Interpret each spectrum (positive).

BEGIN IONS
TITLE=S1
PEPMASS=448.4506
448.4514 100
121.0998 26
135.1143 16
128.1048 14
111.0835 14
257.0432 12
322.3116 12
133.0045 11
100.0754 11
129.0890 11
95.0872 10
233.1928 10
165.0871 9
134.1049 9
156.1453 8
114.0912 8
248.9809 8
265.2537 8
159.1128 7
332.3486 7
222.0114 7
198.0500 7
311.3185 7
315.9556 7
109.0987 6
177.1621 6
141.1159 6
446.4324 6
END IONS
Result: Best ion formula, uncertain: C30H58NO+. Observed at 598 s.

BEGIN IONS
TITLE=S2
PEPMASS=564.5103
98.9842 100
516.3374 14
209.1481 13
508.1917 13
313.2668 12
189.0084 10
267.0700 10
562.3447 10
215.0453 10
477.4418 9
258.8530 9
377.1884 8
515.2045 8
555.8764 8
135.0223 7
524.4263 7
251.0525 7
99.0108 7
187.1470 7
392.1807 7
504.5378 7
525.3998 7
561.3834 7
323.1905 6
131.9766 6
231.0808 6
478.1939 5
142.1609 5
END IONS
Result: Best ion formula, uncertain: C32H71NO4P+. Confidence 0.62. Observed at 609 s.
Possible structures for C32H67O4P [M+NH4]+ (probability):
  Dihexadecyl hydrogen phosphate, CCCCCCCCCCCCCCCCOP(=O)(O)OCCCCCCCCCCCCCCCC: 32%
  other: 68%
Peak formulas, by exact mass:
  m/z 98.9842 H4O4P+
  m/z 187.1470 C14H19+
  m/z 477.4418 C28H62O3P+ loss of C4H9NO

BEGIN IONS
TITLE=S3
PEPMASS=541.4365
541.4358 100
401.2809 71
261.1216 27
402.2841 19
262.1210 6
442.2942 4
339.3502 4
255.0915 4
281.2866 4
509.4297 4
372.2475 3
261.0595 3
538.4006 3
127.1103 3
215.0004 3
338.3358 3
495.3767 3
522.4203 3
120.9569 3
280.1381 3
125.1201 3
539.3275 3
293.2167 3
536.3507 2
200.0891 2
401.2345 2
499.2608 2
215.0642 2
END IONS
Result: Best ion formula, uncertain: C30H63NaO4P+. This ion alone may not settle the call. Confidence 0.66. Observed at 609 s.
Peak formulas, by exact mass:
  m/z 261.1216 C10H23NaO4P+
  m/z 401.2809 C20H43NaO4P+
  m/z 541.4358 C30H63NaO4P+ precursor

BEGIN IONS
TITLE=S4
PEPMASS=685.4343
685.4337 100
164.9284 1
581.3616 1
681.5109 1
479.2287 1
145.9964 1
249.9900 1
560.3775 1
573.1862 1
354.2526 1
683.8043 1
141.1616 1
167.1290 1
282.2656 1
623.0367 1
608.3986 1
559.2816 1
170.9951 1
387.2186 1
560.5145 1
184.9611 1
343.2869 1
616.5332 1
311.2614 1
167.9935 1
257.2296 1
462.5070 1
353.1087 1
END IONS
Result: Composition C42H63NaO4P+; not identified further. This ion alone may not settle the call. Observed at 619 s.

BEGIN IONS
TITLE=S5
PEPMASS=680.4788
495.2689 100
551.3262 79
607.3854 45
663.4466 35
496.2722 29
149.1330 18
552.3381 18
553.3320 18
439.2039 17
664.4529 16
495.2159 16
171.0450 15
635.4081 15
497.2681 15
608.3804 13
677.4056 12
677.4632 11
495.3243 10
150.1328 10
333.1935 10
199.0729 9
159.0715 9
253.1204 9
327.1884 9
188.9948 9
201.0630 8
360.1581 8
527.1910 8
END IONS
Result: Likely Tris(2,4-di-tert-butylphenyl)phosphate, CC(C)(C)c1ccc(OP(=O)(Oc2ccc(C(C)(C)C)cc2C(C)(C)C)Oc2ccc(C(C)(C)C)cc2C(C)(C)C)c(C(C)(C)C)c1 (C42H63O4P, [M+NH4]+). Class: Organic phosphoric acids and derivatives. Confidence 0.79. Observed at 624 s.
Possible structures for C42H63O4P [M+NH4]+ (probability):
  Tris(2,4-di-tert-butylphenyl)phosphate, CC(C)(C)c1ccc(OP(=O)(Oc2ccc(C(C)(C)C)cc2C(C)(C)C)Oc2ccc(C(C)(C)C)cc2C(C)(C)C)c(C(C)(C)C)c1: 79%
  other: 21%
Peak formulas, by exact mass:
  m/z 149.1330 C11H17+
  m/z 439.2039 C26H32O4P+
  m/z 495.2689 C30H40O4P+
  m/z 497.2681 C29H40NO4P+•
  m/z 551.3262 C34H48O4P+
  m/z 552.3381 C34H49O4P+•

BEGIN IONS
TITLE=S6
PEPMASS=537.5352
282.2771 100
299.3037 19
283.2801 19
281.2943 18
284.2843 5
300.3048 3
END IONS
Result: Composition C34H69N2O2+; not identified further. A better scan would help confirm this. Observed at 626 s.

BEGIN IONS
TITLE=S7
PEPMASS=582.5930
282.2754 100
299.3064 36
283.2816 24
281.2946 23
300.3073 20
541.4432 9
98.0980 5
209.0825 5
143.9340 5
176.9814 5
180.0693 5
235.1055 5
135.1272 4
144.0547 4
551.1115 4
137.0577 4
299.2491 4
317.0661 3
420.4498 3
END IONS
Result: Best ion formula, uncertain: C36H76N3O2+. A better scan would help confirm this. Some main peaks are unassigned, so the spectrum may be mixed. Observed at 627 s.

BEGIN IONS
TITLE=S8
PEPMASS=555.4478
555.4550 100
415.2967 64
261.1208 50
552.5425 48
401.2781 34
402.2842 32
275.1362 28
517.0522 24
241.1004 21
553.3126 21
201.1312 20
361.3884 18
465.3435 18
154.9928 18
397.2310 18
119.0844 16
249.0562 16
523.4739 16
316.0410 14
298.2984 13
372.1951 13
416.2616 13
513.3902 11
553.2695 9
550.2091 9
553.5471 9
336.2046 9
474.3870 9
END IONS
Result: Best ion formula, uncertain: C31H65NaO4P+. A better scan would help confirm this. Observed at 628 s.

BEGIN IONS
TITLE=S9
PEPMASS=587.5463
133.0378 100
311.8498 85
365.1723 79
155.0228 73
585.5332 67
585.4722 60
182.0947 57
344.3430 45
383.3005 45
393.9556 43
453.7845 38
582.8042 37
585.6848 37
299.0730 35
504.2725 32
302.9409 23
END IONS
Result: Composition C36H72N2NaO2+; not identified further. This ion alone may not settle the call. Observed at 686 s.

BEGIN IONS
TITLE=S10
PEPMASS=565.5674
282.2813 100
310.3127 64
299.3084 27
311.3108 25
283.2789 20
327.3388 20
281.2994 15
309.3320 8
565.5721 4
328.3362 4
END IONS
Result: Likely N-[2-(hexadecanoylamino)ethyl]octadecanamide, CCCCCCCCCCCCCCCCCC(=O)NCCNC(=O)CCCCCCCCCCCCCCC or a close isomer (C36H72N2O2, [M+H]+). Class: Fatty Acyls. Confidence 0.72. Observed at 688 s.
Possible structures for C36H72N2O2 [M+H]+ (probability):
  N-[2-(hexadecanoylamino)ethyl]octadecanamide, CCCCCCCCCCCCCCCCCC(=O)NCCNC(=O)CCCCCCCCCCCCCCC: 72%
  other: 28%
Peak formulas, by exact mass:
  m/z 282.2813 C18H36NO+
  m/z 310.3127 C20H40NO+
  m/z 327.3388 C20H43N2O+
  m/z 565.5721 C36H73N2O2+ precursor

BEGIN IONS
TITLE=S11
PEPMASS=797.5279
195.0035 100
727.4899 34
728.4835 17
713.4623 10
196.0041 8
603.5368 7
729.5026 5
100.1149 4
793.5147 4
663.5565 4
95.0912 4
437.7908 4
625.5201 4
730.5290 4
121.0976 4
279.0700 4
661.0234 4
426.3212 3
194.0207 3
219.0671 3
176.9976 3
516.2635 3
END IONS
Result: Likely formula C42H79O10P ([M+Na]+, ion C42H79NaO10P+). Class: Glycerophospholipids. Confidence 0.93. Observed at 705 s.
Peak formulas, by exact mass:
  m/z 195.0035 C3H9NaO6P+

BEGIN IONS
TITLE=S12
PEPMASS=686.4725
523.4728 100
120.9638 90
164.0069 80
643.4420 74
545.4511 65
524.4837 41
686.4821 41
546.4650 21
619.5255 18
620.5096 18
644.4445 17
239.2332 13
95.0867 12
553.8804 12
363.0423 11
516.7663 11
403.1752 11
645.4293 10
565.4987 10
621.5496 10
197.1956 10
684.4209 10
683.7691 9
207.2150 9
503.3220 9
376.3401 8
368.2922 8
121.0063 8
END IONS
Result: Likely the lipid PE 30:0 (C35H70NO8P, [M+Na]+). Confidence 0.75. Observed at 728 s.
Peak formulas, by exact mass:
  m/z 95.0867 C7H11+
  m/z 376.3401 C21H46NO4+
  m/z 545.4511 C33H62NaO4+
  m/z 546.4650 C31H65NO4P+
  m/z 565.4987 C32H70O5P+

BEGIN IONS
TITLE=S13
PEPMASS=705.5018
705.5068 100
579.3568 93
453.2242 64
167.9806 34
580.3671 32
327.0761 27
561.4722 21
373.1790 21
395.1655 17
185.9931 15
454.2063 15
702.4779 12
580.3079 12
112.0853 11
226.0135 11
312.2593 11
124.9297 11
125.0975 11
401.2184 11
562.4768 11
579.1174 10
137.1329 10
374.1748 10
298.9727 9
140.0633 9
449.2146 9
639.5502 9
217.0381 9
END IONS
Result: Best ion formula, uncertain: C45H70O4P+. A better scan would help confirm this. Observed at 730 s.

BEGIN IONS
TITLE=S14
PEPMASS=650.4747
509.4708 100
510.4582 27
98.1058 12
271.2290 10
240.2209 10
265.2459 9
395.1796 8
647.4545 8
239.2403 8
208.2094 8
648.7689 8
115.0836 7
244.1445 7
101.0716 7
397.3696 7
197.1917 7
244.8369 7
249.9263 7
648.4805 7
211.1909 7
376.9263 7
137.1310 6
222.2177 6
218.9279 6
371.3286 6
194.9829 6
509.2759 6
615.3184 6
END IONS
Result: Best ion formula, uncertain: C34H69NO8P+. Class: Glycerophospholipids. Confidence 0.83. Observed at 732 s.
Peak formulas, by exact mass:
  m/z 197.1917 C13H25O+
  m/z 397.3696 C25H49O3+

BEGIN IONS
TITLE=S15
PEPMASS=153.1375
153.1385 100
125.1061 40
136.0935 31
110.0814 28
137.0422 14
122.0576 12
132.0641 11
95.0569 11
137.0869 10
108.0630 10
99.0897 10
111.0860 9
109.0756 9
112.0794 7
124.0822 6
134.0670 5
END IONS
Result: Best ion formula, uncertain: C9H17N2+. A better scan would help confirm this. Observed at 735 s.

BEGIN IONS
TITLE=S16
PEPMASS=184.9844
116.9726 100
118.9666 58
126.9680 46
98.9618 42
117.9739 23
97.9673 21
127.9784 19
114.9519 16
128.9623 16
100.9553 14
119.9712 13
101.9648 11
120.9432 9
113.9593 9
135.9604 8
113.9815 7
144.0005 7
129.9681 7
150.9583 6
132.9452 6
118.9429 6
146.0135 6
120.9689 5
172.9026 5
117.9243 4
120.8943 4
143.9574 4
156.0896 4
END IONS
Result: Likely inorganic or metal-containing ion. Confidence 0.80. Observed at 743 s.

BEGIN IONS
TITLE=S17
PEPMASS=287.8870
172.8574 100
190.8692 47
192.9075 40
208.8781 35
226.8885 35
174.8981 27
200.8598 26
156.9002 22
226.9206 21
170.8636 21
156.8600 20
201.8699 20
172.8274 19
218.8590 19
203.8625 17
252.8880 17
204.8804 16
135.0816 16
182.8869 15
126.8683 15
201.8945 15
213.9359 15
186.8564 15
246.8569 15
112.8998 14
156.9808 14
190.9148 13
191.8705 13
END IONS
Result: Best ion formula, uncertain: C5H4BrN3NaOS2+. Some main peaks are unassigned, so the spectrum may be mixed. Observed at 752 s.

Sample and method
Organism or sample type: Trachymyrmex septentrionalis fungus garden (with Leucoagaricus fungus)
MS platform: maXis
Health: healthy
Method: UPLC C18 reversed phase, maXis Q-TOF, ESI positive
Setting: Georgia (colony collection site)
Material: fungus garden
Latitude and longitude as deposited: 33.01 N, 81.90 W
Extract: dichloromethane-methanol 2:1
Data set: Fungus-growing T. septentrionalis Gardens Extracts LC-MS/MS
